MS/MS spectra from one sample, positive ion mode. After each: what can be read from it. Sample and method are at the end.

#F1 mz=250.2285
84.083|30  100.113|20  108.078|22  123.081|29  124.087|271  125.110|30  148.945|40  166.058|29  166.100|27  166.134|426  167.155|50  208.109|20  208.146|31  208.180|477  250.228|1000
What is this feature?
Fragments with one fitting formula: 167.155 C10H19N2+, 166.134 C9H16N3+, 124.087 C6H10N3+. Observed at 15.9 min.

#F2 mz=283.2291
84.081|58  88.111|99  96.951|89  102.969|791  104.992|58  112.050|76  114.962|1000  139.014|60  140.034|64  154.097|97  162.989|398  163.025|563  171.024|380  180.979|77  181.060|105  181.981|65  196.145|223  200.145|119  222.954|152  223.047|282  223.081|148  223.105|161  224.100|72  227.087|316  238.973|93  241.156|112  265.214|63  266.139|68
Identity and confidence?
Unknown. Observed at 16.5 min.

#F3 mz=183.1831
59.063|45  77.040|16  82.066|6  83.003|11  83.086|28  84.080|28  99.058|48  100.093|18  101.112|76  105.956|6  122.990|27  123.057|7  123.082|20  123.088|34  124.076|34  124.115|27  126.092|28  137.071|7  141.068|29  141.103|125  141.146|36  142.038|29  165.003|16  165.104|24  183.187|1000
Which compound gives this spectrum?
Unassigned. Observed at 18.0 min.

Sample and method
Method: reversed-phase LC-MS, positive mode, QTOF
Run type: pooled QC
Data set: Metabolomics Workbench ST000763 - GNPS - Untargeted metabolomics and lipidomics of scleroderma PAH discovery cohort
